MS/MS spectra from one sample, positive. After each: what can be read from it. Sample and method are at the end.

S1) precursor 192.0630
m/z 65.0378 intensidad 100.0 "C5H5+"
m/z 121.0269 intensidad 44.1 "C7H5O2+ (loss of C3H5NO)"
m/z 53.0383 intensidad 21.9 "C4H5+"
m/z 120.0444 intensidad 21.7 "C7H6NO+ (loss of C3H4O2)"
m/z 66.0406 intensidad 21.6
m/z 93.0343 intensidad 21.6
m/z 107.0464 intensidad 21.4
m/z 77.0385 intensidad 21.3 "C6H5+"
m/z 78.0313 intensidad 21.1
m/z 96.0875 intensidad 12.0
m/z 96.0510 intensidad 11.2
m/z 92.0482 intensidad 11.1 "C6H6N+"
m/z 51.0211 intensidad 11.1
m/z 79.0547 intensidad 10.7
m/z 102.0288 intensidad 10.7
m/z 116.9308 intensidad 9.8
m/z 119.0445 intensidad 5.6
m/z 105.0680 intensidad 5.3 "C8H9+ (loss of C2HNO3)"
m/z 78.9938 intensidad 4.5
m/z 65.0738 intensidad 4.3
m/z 121.0610 intensidad 4.2
Annotation?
Tentative composition C10H10NO3+. The call may need more than this one scan. (p = 0.64). Retention 21.9 min.

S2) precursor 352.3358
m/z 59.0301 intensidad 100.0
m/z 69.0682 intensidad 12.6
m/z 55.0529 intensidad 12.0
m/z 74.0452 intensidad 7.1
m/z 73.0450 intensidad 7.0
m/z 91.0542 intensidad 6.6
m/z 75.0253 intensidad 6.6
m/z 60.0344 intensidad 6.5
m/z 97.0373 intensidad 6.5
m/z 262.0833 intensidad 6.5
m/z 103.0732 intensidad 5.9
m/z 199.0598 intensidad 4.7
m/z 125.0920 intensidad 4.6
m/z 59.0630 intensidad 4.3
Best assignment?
By mass alone: 91.0542 C7H7+, 55.0529 C4H7+. No formula scored well. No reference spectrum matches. Retention 22.1 min.

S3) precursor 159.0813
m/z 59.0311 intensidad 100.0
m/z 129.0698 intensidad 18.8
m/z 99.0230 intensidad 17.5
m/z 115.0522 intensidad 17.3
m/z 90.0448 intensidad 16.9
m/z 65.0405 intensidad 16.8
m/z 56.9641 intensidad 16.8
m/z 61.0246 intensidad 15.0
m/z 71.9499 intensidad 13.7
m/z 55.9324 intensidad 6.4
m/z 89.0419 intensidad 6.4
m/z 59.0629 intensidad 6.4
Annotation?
Precursor loses CH2O to 129.0698. By mass alone: 129.0698 C10H9+. No formula scored well. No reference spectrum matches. Retention 22.0 min.

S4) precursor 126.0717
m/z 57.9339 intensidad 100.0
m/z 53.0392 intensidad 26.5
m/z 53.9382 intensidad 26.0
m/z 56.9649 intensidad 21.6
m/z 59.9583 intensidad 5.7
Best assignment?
Reads as inorganic or metal-containing ion. This scan alone may not settle the call. (p = 0.65). Retention 21.9 min.

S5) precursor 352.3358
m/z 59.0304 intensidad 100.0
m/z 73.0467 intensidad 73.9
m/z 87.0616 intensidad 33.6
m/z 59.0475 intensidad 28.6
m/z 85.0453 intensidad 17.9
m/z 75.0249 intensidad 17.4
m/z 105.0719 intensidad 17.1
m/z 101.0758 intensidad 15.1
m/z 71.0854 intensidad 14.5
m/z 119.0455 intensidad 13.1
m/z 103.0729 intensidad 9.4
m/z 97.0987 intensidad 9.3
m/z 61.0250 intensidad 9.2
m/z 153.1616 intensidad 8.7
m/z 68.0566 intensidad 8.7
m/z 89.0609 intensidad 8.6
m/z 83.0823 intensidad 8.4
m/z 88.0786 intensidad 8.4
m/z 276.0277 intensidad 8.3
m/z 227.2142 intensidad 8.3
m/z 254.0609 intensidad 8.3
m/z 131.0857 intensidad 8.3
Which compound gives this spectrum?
By mass alone: 71.0854 C5H11+. No formula scored well. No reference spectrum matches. Retention 22.0 min.

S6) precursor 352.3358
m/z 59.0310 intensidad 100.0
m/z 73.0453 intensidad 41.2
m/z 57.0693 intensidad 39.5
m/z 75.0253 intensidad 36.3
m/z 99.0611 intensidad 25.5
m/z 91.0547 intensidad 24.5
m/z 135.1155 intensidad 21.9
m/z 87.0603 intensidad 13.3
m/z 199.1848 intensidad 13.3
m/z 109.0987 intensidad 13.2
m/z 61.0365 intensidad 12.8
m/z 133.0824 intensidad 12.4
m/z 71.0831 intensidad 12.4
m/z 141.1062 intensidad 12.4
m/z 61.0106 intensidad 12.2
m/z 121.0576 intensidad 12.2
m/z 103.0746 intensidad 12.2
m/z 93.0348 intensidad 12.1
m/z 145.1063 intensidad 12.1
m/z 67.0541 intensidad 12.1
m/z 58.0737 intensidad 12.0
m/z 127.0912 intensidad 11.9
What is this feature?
By mass alone: 145.1063 C5H13N4O+, 135.1155 C10H15+, 67.0541 C5H7+, 57.0693 C4H9+. No formula scored well. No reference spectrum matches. Retention 22.2 min.

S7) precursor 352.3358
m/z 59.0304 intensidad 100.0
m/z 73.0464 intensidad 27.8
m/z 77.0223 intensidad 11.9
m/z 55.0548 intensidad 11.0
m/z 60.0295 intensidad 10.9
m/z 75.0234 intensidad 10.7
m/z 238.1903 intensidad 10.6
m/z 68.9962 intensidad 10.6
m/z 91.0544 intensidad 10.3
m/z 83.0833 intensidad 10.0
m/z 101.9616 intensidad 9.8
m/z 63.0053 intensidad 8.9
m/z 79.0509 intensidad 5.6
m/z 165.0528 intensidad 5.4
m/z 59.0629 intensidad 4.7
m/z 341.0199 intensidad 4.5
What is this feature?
By mass alone: 91.0544 C7H7+, 77.0223 C2H5O3+, 55.0548 C4H7+. No formula scored well. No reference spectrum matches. Retention 21.9 min.

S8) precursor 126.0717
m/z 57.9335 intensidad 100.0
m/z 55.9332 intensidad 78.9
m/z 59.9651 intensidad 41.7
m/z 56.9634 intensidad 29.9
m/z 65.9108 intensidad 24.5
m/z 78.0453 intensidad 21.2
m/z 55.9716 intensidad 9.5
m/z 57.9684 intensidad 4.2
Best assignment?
Reads as inorganic or metal-containing ion. This scan alone may not settle the call. (p = 0.61). Retention 22.0 min.

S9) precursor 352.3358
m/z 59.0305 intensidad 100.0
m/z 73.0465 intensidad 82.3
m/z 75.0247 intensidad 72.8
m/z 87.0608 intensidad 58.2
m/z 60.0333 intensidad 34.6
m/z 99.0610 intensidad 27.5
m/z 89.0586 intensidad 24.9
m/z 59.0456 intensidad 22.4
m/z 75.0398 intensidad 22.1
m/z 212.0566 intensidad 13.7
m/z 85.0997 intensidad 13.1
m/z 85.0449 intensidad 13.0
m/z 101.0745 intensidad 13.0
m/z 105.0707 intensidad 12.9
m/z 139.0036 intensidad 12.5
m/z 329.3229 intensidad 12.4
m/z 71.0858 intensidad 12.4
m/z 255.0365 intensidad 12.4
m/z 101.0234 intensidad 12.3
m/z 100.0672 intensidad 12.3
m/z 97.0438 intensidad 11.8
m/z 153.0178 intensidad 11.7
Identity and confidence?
By mass alone: 101.0234 C4H5O3+, 89.0586 C4H9O2+, 85.0997 C6H13+, 71.0858 C5H11+. No formula scored well. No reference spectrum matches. Retention 21.9 min.

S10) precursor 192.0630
m/z 121.0270 intensidad 100.0 "C7H5O2+ (loss of C3H5NO)"
m/z 162.0528 intensidad 84.8 "C9H8NO2+ (loss of CH2O)"
m/z 120.0433 intensidad 50.3 "C7H6NO+ (loss of C3H4O2)"
m/z 192.0621 intensidad 45.2 "C10H10NO3+ precursor"
m/z 107.0514 intensidad 35.6
m/z 91.0534 intensidad 24.7 "C7H7+"
m/z 134.0584 intensidad 24.5 "C8H8NO+ (loss of C2H2O2)"
m/z 107.0821 intensidad 15.6
m/z 136.0455 intensidad 12.9
m/z 93.0322 intensidad 12.4 "C6H5O+ (loss of C4H5NO2)"
m/z 149.0555 intensidad 12.3
m/z 146.0589 intensidad 12.3 "C9H8NO+ (loss of CH2O2)"
m/z 164.0683 intensidad 12.2 "C9H10NO2+ (loss of CO)"
m/z 58.0636 intensidad 12.2
m/z 122.0282 intensidad 12.0
m/z 147.0695 intensidad 12.0
m/z 89.0608 intensidad 12.0
m/z 65.0372 intensidad 11.9 "C5H5+"
m/z 104.0077 intensidad 11.9
m/z 106.0631 intensidad 11.8
m/z 111.0416 intensidad 11.8
m/z 119.0473 intensidad 11.2 "C8H7O+ (loss of C2H3NO2)"
What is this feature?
Tentative composition C10H10NO3+. (p = 0.59). Retention 22.1 min.

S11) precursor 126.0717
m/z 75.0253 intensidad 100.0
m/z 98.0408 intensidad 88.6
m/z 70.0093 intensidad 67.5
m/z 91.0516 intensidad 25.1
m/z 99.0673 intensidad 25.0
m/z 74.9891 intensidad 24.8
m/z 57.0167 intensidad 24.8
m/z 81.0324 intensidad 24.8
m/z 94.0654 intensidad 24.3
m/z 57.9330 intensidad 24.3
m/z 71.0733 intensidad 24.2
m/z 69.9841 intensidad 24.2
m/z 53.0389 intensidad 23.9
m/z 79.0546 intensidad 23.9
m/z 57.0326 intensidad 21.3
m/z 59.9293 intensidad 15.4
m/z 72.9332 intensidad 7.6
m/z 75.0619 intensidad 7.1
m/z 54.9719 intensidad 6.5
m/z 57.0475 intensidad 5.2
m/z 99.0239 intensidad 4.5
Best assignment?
Reads as inorganic or metal-containing ion. This scan alone may not settle the call. (p = 0.68). Retention 22.0 min.

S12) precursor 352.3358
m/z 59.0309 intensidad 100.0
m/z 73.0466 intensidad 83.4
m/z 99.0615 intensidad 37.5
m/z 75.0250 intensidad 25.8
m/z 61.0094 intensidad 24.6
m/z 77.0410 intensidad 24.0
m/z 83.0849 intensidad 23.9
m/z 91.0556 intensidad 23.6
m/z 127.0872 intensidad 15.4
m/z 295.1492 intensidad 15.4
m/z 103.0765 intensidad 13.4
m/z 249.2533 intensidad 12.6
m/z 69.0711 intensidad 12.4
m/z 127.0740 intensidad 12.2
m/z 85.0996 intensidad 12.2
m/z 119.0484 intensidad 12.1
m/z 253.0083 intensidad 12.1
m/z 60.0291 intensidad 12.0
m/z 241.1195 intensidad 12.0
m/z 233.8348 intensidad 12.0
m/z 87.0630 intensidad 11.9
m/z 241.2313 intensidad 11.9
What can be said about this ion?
By mass alone: 85.0996 C6H13+, 83.0849 C6H11+. No formula scored well. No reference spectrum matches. Retention 22.2 min.

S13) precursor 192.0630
m/z 65.0376 intensidad 100.0 "C5H5+"
m/z 121.0274 intensidad 43.9 "C7H5O2+ (loss of C3H5NO)"
m/z 77.0385 intensidad 35.7 "C6H5+"
m/z 93.0312 intensidad 22.9
m/z 92.0484 intensidad 22.7 "C6H6N+"
m/z 79.0527 intensidad 22.3 "C6H7+"
m/z 122.0308 intensidad 20.9
m/z 107.0473 intensidad 18.9 "C7H7O+ (loss of C3H3NO2)"
m/z 109.0634 intensidad 12.6 "C7H9O+ (loss of C3HNO2)"
m/z 67.0437 intensidad 12.6
m/z 71.9266 intensidad 12.5
m/z 91.0551 intensidad 12.1
m/z 66.0437 intensidad 11.9
m/z 119.0836 intensidad 11.9
m/z 80.0241 intensidad 11.6 "C5H4O+•"
m/z 75.0219 intensidad 11.5
m/z 170.9120 intensidad 11.5
m/z 51.0206 intensidad 11.5
m/z 81.0681 intensidad 9.2
m/z 65.0971 intensidad 8.7
m/z 102.0306 intensidad 7.7
m/z 120.0402 intensidad 5.5
Identity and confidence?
Tentative composition C10H10NO3+. This scan alone may not settle the call. (p = 0.55). Retention 22.3 min.

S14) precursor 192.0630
m/z 121.0271 intensidad 100.0 "C7H5O2+ (loss of C3H5NO)"
m/z 162.0539 intensidad 51.5 "C9H8NO2+ (loss of CH2O)"
m/z 135.0407 intensidad 22.6
m/z 118.0638 intensidad 20.7 "C8H8N+ (loss of C2H2O3)"
m/z 120.0428 intensidad 19.5 "C7H6NO+ (loss of C3H4O2)"
m/z 192.0624 intensidad 19.2 "C10H10NO3+ precursor"
m/z 65.0365 intensidad 17.8
m/z 121.0995 intensidad 11.0
m/z 122.0581 intensidad 10.9 "C7H8NO+ (loss of C3H2O2)"
m/z 79.0549 intensidad 10.6
m/z 163.0733 intensidad 10.5
m/z 119.0457 intensidad 10.1
m/z 157.0970 intensidad 10.0
m/z 107.0878 intensidad 9.9
m/z 122.0309 intensidad 9.9
m/z 164.0638 intensidad 9.9
m/z 58.0645 intensidad 9.8
m/z 107.0481 intensidad 9.8 "C7H7O+ (loss of C3H3NO2)"
m/z 134.0616 intensidad 9.7
m/z 163.9845 intensidad 9.5
m/z 57.0343 intensidad 9.5
m/z 67.9099 intensidad 7.3
What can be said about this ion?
Tentative composition C10H10NO3+. This scan alone may not settle the call. (p = 0.78). Retention 22.2 min.

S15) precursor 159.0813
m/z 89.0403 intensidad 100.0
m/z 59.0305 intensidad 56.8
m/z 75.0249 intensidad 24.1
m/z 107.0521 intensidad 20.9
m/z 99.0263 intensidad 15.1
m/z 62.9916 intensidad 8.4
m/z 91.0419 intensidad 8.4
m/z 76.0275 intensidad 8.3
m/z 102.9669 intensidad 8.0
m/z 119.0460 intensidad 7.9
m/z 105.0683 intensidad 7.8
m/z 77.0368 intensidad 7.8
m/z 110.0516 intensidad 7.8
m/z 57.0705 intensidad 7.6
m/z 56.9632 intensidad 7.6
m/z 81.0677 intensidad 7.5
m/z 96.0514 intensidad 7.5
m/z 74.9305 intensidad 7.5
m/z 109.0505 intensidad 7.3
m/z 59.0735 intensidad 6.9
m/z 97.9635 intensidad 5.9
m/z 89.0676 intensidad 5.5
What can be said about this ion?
No formula scored well. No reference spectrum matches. Retention 21.9 min.

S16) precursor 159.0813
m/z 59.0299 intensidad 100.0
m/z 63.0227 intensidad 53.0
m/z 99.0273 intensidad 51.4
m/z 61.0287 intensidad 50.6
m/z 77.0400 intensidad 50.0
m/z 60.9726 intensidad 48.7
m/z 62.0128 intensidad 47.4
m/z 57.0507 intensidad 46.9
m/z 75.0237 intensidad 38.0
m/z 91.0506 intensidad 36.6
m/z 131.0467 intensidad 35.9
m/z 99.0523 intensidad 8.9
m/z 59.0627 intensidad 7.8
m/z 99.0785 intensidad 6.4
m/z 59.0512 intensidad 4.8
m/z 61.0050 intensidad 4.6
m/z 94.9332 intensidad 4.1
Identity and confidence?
By mass alone: 63.0227 C5H3+. No formula scored well. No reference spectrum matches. Retention 22.2 min.

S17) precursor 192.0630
m/z 121.0267 intensidad 100.0 "C7H5O2+ (loss of C3H5NO)"
m/z 162.0525 intensidad 43.6
m/z 107.0471 intensidad 41.6
m/z 93.0333 intensidad 37.4 "C6H5O+ (loss of C4H5NO2)"
m/z 120.0424 intensidad 21.5 "C7H6NO+ (loss of C3H4O2)"
m/z 163.0534 intensidad 17.3
m/z 121.0659 intensidad 16.3
m/z 192.0667 intensidad 13.4
m/z 119.0841 intensidad 12.2
m/z 119.0484 intensidad 11.5 "C8H7O+ (loss of C2H3NO2)"
m/z 121.0996 intensidad 11.0
m/z 134.8923 intensidad 10.1
m/z 59.0672 intensidad 9.8
m/z 65.0365 intensidad 9.6
m/z 59.0484 intensidad 9.5
m/z 99.0432 intensidad 9.3 "C5H7O2+ (loss of C5H3NO)"
m/z 69.0699 intensidad 9.2
m/z 122.0308 intensidad 9.2
m/z 175.0577 intensidad 9.1
m/z 134.0569 intensidad 9.1
m/z 136.0837 intensidad 9.1
m/z 109.0249 intensidad 9.0
Annotation?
Tentative composition C10H10NO3+. This scan alone may not settle the call. (p = 0.75). Retention 22.3 min.

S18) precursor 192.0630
m/z 65.0376 intensidad 100.0 "C5H5+"
m/z 121.0271 intensidad 55.5 "C7H5O2+ (loss of C3H5NO)"
m/z 102.0321 intensidad 43.2 "C7H4N+ (loss of C3H6O3)"
m/z 93.0326 intensidad 29.4 "C6H5O+ (loss of C4H5NO2)"
m/z 91.0519 intensidad 23.5
m/z 95.0492 intensidad 15.8 "C6H7O+ (loss of C4H3NO2)"
m/z 130.0640 intensidad 14.8 "C9H8N+ (loss of CH2O3)"
m/z 76.0237 intensidad 14.5
m/z 104.0596 intensidad 14.4
m/z 120.0431 intensidad 14.3 "C7H6NO+ (loss of C3H4O2)"
m/z 70.0654 intensidad 14.2
m/z 107.0496 intensidad 14.2
m/z 79.0552 intensidad 14.1
m/z 106.0612 intensidad 13.7
m/z 134.8885 intensidad 13.3
m/z 55.0522 intensidad 11.7
m/z 55.9316 intensidad 8.6
m/z 152.8996 intensidad 7.4
m/z 103.0370 intensidad 5.6
m/z 65.0720 intensidad 5.3
Best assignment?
Tentative composition C10H10NO3+. (p = 0.80). Retention 22.1 min.

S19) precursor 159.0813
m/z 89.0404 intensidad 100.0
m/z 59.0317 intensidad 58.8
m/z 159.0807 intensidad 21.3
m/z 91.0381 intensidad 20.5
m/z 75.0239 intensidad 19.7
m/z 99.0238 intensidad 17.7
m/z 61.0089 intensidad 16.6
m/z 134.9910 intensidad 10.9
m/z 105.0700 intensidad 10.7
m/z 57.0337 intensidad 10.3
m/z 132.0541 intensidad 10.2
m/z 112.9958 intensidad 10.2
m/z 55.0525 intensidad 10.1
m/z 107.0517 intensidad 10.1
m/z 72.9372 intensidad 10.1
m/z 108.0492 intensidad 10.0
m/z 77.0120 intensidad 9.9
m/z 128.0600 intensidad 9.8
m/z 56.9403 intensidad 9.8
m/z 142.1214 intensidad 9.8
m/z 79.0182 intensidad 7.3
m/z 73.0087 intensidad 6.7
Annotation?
By mass alone: 105.0700 C8H9+, 79.0182 C5H3O+. No formula scored well. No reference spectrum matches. Retention 22.0 min.

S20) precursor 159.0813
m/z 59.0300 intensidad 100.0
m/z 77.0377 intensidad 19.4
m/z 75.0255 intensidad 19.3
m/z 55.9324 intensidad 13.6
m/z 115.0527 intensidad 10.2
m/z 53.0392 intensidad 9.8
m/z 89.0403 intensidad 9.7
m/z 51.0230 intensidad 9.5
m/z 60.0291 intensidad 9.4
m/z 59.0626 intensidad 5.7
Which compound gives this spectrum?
By mass alone: 77.0377 C6H5+, 53.0392 C4H5+, 51.0230 C4H3+. No formula scored well. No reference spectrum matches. Retention 22.2 min.

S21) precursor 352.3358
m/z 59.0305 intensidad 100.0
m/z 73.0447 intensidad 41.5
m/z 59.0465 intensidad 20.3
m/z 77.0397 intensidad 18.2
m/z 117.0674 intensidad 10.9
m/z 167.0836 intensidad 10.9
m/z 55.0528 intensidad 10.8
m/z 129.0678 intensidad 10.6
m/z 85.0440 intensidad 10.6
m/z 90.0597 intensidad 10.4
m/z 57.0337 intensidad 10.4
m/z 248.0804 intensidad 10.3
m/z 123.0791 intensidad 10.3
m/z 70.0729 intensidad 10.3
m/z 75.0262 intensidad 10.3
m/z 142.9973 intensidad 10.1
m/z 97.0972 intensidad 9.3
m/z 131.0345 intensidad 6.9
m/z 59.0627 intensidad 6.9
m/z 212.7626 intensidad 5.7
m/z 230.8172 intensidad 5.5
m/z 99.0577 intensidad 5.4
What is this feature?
By mass alone: 142.9973 C5H3O5+, 57.0337 C3H5O+, 55.0528 C4H7+. No formula scored well. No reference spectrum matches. Retention 22.0 min.

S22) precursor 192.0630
m/z 121.0266 intensidad 100.0 "C7H5O2+ (loss of C3H5NO)"
m/z 162.0529 intensidad 43.3 "C9H8NO2+ (loss of CH2O)"
m/z 107.0476 intensidad 35.8 "C7H7O+ (loss of C3H3NO2)"
m/z 120.0432 intensidad 35.7 "C7H6NO+ (loss of C3H4O2)"
m/z 192.0628 intensidad 19.4 "C10H10NO3+ precursor"
m/z 65.0371 intensidad 16.0 "C5H5+"
m/z 134.0596 intensidad 11.5 "C8H8NO+ (loss of C2H2O2)"
m/z 79.0524 intensidad 7.2
m/z 105.0693 intensidad 7.2 "C8H9+ (loss of C2HNO3)"
m/z 117.0700 intensidad 7.2
m/z 136.0456 intensidad 6.8
m/z 136.0856 intensidad 6.7
m/z 122.0303 intensidad 6.7
m/z 119.0486 intensidad 6.7 "C8H7O+ (loss of C2H3NO2)"
m/z 58.9603 intensidad 6.6
m/z 72.0441 intensidad 6.6 "C3H6NO+"
m/z 163.1100 intensidad 6.6
m/z 115.0506 intensidad 6.5
m/z 151.0739 intensidad 6.5
m/z 137.0916 intensidad 6.4
m/z 121.0750 intensidad 5.7
m/z 107.0837 intensidad 5.5
Which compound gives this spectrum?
Tentative composition C10H10NO3+. The call may need more than this one scan. (p = 0.56). Retention 21.9 min.

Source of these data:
Instrument: 6520 Quadrupole Time-of-Flight LC/MS
Study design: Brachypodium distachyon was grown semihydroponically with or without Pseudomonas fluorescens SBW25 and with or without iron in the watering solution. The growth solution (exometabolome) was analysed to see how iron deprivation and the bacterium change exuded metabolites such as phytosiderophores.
This injection: run type: blank
Data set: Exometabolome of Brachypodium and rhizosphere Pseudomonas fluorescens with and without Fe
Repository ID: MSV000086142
